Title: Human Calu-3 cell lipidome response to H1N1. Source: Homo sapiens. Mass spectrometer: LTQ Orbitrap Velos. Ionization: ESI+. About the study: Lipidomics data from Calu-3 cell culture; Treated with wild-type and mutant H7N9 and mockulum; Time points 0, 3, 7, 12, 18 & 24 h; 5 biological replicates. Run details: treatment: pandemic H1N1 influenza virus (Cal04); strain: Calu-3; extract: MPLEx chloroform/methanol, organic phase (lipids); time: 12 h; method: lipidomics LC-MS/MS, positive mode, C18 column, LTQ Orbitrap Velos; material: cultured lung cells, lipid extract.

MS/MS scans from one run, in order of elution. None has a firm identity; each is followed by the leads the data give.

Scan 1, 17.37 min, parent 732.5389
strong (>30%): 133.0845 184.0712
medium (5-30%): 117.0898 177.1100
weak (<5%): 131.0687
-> Candidate ion formulas, none certain: C40H80NO6P2+, score 0.70. Assuming C40H80NO6P2+: main product ions: 131.0687 C6H11O3+, 117.0898 C6H13O2+.

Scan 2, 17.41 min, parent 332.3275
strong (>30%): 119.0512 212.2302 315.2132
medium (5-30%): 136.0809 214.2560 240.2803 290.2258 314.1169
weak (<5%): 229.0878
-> Ion formula C23H42N+; adduct and structure open. This scan alone may not settle the call. Much of the strong signal is not assigned to this ion.

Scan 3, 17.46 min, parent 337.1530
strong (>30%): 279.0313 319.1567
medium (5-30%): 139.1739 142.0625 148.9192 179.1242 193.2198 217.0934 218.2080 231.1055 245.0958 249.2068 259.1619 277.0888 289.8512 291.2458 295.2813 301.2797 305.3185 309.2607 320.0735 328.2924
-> Ion formula probably C23H22NaO+. This ion alone may not settle the call. Much of the strong signal is not assigned to this ion.

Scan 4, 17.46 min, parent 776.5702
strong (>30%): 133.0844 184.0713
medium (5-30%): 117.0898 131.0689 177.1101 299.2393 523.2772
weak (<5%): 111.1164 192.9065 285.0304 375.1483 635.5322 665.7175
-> By mass alone: 133.0844 C6H13O3+, 131.0689 C6H11O3+, 117.0898 C6H13O2+.

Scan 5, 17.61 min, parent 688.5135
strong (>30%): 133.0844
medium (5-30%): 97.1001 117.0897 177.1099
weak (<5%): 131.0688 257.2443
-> Tentatively CCCCCCCCCCCCOCCOCCOCCOCCOCCOCCOCCOCCOCCOCCOCCO or a related isomer (C34H70O12, [M+NH4]+). Likely class: Organooxygen compounds.
Ranked candidates for C34H70O12 [M+NH4]+: CCCCCCCCCCCCOCCOCCOCCOCCOCCOCCOCCOCCOCCOCCOCCO (0.69); none of these (0.31)
Assigned peaks: 97.1001 = C7H13+; 117.0897 = C6H13O2+; 131.0688 = C6H11O3+; 133.0844 = C6H13O3+; 177.1099 = C8H17O4+; 257.2443 = C16H33O2+

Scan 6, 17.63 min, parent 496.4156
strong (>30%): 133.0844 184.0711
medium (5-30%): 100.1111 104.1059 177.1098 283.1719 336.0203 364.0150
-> By mass alone: 133.0844 C6H13O3+, 104.1059 C5H14NO+, 100.1111 C6H14N+.

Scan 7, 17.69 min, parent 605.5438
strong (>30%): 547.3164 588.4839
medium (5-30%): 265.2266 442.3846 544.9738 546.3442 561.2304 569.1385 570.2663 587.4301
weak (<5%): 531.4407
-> Ion formula C39H73O4+; adduct and structure open. This scan alone may not settle the call. Much of the strong signal is not assigned to this ion.

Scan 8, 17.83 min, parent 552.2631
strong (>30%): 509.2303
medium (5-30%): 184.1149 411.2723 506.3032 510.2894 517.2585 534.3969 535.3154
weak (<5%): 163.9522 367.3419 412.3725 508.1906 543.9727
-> Ion formula C26H44NNaO8P+; adduct and structure open. This scan alone may not settle the call.

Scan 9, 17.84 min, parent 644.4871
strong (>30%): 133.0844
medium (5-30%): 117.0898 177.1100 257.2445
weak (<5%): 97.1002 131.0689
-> Tentatively CCCCCCCCCCCCOCCOCCOCCOCCOCCOCCOCCOCCOCCOCCO or a related isomer (C32H66O11, [M+NH4]+). Likely class: Organooxygen compounds.
Ranked candidates for C32H66O11 [M+NH4]+: CCCCCCCCCCCCOCCOCCOCCOCCOCCOCCOCCOCCOCCOCCO (0.70); none of these (0.30)
Assigned peaks: 97.1002 = C7H13+; 117.0898 = C6H13O2+; 131.0689 = C6H11O3+; 133.0844 = C6H13O3+; 177.1100 = C8H17O4+; 257.2445 = C16H33O2+

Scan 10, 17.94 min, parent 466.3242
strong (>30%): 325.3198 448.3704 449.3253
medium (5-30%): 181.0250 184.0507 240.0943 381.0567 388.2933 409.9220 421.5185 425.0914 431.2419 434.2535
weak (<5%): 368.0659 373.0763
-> Ion formula C23H49NO6P+; adduct and structure open. This scan alone may not settle the call.

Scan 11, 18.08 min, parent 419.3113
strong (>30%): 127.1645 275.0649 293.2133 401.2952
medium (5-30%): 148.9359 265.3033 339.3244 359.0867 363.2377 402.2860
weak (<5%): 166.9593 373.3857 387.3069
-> Ion formula probably C26H43O4+. This scan alone may not settle the call. Much of the strong signal is not assigned to this ion.

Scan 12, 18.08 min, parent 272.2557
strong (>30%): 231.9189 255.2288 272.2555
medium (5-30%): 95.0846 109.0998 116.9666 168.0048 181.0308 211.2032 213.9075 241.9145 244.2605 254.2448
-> Ion formula C16H34NO2+; adduct and structure open.

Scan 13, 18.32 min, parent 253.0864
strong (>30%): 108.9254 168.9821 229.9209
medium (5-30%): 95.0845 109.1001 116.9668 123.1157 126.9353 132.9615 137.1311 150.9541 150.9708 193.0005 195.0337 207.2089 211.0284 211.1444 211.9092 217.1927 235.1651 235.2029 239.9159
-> By mass alone: 123.1157 C9H15+, 109.1001 C8H13+, 95.0845 C7H11+.

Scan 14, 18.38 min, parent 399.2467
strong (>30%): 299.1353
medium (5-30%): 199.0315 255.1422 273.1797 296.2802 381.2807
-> Ion formula C18H40O7P+; adduct and structure open. This scan alone may not settle the call. Much of the strong signal is not assigned to this ion.

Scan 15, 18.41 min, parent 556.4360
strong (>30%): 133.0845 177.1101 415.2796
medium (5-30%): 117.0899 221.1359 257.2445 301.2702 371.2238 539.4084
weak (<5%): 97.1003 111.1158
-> Tentatively Octaethylene glycol monododecyl ether, CCCCCCCCCCCCOCCOCCOCCOCCOCCOCCOCCOCCO or a related isomer (C28H58O9, [M+NH4]+). Likely class: Organooxygen compounds.
Ranked candidates for C28H58O9 [M+NH4]+: Octaethylene glycol monododecyl ether, CCCCCCCCCCCCOCCOCCOCCOCCOCCOCCOCCOCCO (0.41); none of these (0.59)
Assigned peaks: 97.1003 = C7H13+; 111.1158 = C8H15+; 117.0899 = C6H13O2+; 133.0845 = C6H13O3+; 177.1101 = C8H17O4+; 221.1359 = C10H21O5+; 257.2445 = C16H33O2+; 301.2702 = C18H37O3+; 371.2238 = C16H35O9+; 539.4084 = C28H59O9+ (loss of NH3)

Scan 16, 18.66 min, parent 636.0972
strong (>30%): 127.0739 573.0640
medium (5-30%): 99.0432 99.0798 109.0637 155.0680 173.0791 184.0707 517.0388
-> By mass alone: 173.0791 C8H13O4+, 127.0739 C7H11O2+, 109.0637 C7H9O+, 99.0798 C6H11O+, 99.0432 C5H7O2+.

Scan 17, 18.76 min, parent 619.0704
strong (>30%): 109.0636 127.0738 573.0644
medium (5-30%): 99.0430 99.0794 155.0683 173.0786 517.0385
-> Mass differences fit CH2O2 to 573.0644. By mass alone: 155.0683 C8H11O3+, 127.0738 C7H11O2+, 109.0636 C7H9O+, 99.0794 C6H11O+, 99.0430 C5H7O2+. Candidate ion formulas, none certain: C16H28O23P+, score 0.10; C23H28BrN2O13+, score 0.08.

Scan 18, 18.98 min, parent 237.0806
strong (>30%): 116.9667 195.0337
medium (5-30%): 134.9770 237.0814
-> Probably not a sample metabolite as such: calcium adduct ion, CaC8H21O3S+.

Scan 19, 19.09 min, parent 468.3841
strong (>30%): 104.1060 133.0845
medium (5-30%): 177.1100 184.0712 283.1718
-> By mass alone: 133.0845 C6H13O3+, 104.1060 C5H14NO+.

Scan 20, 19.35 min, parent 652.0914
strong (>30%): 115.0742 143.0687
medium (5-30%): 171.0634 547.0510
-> By mass alone: 171.0634 C8H11O4+, 143.0687 C7H11O3+, 115.0742 C6H11O2+.

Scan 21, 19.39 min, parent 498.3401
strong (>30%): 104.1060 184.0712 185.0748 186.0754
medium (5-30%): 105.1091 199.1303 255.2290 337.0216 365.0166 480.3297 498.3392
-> Mass differences fit H2O to 480.3297. By mass alone: 104.1060 C5H14NO+.

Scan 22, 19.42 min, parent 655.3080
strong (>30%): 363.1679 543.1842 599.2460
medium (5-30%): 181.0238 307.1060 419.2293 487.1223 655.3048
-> Mass differences fit C4H8 to 599.2460. Candidate ion formulas, none certain: C40H44N2NaO5+, score 0.14.
